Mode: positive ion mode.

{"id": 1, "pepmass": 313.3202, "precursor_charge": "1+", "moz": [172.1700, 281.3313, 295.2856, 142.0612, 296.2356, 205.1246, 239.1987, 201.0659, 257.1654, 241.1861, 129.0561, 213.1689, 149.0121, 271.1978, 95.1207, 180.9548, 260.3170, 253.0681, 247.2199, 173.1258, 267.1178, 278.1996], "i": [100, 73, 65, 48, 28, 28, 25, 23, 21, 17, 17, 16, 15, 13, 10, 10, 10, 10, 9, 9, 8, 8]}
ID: Tentative composition C19H41N2O+. Much of the strong signal is not assigned to this ion. RT 16.8 min.

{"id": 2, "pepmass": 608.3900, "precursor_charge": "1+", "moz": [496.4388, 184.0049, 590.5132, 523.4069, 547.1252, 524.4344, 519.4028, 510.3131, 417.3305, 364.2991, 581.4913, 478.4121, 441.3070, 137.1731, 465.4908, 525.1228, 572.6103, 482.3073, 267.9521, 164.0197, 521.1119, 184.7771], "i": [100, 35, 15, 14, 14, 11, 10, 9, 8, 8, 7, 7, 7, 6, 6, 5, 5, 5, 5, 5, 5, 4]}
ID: Composition C30H59NO9P+; not identified further. A better scan would help confirm this. Much of the strong signal is not assigned to this ion. RT 19.4 min.

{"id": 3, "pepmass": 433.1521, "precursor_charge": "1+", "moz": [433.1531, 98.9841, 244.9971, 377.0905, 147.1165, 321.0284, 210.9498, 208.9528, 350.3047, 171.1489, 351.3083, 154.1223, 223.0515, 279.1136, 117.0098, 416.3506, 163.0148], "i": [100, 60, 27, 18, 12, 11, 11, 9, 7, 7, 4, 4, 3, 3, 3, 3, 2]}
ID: Mass differences fit C4H8 to 377.0905. Fragments with one fitting formula: 171.1489 C9H19N2O+, 154.1223 C9H16NO+, 147.1165 C11H15+. No confident formula. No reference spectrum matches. RT 20.4 min.

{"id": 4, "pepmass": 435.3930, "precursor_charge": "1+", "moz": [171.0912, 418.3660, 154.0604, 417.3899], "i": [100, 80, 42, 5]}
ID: Fragments with one fitting formula: 171.0912 C11H11N2+, 154.0604 C6H8N3O2+. No confident formula. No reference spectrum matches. RT 22.5 min.

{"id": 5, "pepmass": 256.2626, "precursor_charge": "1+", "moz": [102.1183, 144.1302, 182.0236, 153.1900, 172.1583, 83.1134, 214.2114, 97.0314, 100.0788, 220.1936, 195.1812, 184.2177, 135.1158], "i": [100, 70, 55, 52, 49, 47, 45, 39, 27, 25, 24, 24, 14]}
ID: Tentative composition C16H34NO+. A better scan would help confirm this. RT 24.7 min.

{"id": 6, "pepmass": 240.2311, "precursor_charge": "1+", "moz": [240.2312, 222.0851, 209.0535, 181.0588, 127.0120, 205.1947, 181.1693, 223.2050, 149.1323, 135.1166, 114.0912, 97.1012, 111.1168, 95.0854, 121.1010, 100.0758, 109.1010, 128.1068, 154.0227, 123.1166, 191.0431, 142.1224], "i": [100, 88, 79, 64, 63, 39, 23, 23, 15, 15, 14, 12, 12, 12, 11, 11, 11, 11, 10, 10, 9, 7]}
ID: Tentative composition C15H30NO+. RT 25.3 min.

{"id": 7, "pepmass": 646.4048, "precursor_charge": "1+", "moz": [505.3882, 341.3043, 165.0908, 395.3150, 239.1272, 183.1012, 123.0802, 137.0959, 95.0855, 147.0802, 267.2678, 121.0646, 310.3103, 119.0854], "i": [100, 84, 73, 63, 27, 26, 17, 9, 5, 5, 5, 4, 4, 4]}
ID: Tentative composition C33H61NO9P+. Estimated probability 0.77. RT 25.6 min.
Peaks:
  95.0855 C7H11+
  119.0854 C9H11+
  121.0646 C8H9O+
  123.0802 C8H11O+
  137.0959 C9H13O+
  147.0802 C10H11O+
  165.0908 C10H13O2+
  183.1012 C10H15O3+
  239.1272 C13H19O4+
  267.2678 C18H35O+
  310.3103 C20H40NO+
  341.3043 C21H41O3+
  395.3150 C24H43O4+
  505.3882 C31H53O5+ (loss of C2H8NO4P)

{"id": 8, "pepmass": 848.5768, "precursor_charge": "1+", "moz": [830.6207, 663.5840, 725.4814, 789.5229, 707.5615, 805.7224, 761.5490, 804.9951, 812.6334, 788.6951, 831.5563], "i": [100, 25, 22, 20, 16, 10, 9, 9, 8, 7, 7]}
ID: Composition C48H83NO9P+; not identified further. A better scan would help confirm this. RT 34.6 min.

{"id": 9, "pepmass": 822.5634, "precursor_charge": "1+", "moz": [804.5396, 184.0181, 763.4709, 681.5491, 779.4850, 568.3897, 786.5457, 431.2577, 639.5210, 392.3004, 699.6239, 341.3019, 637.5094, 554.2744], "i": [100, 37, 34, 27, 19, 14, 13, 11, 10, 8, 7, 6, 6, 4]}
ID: Mass differences fit 2 H2O to 786.5457, C2H8NO4P to 681.5491. No confident formula. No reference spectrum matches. RT 35.6 min.

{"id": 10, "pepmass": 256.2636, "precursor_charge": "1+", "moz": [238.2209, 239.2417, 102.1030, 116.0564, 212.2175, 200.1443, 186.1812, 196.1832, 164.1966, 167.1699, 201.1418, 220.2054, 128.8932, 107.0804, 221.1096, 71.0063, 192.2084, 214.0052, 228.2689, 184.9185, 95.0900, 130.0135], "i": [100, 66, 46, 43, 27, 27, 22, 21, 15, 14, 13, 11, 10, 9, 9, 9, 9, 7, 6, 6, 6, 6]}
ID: Tentative composition C16H34NO+. A better scan would help confirm this. RT 36.7 min.

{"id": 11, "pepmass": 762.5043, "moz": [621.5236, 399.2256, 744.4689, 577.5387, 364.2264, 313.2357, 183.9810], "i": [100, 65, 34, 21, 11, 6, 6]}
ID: Composition C43H73NO8P+; not identified further. A better scan would help confirm this. Estimated probability 0.93. RT 38.2 min.
Peaks:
  313.2357 C18H33O4+
  364.2264 C24H30NO2+
  621.5236 C42H69O3+ (loss of CH4NO5P)
  744.4689 C43H69O8P+•

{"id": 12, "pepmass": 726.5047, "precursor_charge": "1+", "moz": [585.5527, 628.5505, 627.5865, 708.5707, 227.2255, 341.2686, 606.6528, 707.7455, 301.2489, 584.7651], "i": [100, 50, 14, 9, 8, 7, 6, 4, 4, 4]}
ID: Composition C40H73NO8P+; not identified further. A better scan would help confirm this. RT 38.7 min.

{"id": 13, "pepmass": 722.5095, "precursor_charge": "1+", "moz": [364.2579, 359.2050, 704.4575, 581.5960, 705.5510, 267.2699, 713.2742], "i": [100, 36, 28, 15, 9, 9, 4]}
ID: Tentative composition C41H73NO7P+. RT 40.3 min.

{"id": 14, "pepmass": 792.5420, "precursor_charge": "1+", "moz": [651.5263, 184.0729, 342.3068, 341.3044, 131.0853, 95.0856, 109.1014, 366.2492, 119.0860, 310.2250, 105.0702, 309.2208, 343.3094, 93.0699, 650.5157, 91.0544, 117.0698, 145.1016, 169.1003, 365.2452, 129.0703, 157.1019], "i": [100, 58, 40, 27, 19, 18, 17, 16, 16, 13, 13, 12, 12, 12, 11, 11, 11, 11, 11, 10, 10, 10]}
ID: Mass differences fit C2H8NO4P to 651.5263. Fragments with one fitting formula: 169.1003 C13H13+, 145.1016 C11H13+, 131.0853 C10H11+, 129.0703 C10H9+, 119.0860 C9H11+, 117.0698 C9H9+, 109.1014 C8H13+, 105.0702 C8H9+, 95.0856 C7H11+, 93.0699 C7H9+, 91.0544 C7H7+. No confident formula. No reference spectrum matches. RT 43.0 min.

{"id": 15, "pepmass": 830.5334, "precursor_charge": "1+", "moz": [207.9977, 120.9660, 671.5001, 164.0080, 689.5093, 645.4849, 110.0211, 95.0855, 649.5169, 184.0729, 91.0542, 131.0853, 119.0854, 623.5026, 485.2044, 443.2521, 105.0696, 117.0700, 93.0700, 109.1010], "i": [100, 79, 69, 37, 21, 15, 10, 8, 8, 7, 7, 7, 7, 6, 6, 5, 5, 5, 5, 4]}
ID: Fragments with one fitting formula: 131.0853 C10H11+, 119.0854 C9H11+, 117.0700 C9H9+, 105.0696 C8H9+, 95.0855 C7H11+, 91.0542 C7H7+. No confident formula. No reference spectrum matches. RT 43.0 min.

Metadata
Source: Mus musculus
MS platform: LTQ Orbitrap Velos
Extract: MPLEx chloroform/methanol, lipid phase
Method: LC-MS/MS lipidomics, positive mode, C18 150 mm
Strain: C57BL/6J
Treatment: wild-type West Nile virus
Material: brain cortex
Time: 1 days
Study: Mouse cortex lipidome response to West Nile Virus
Keywords: omics, lipidomics, WNV
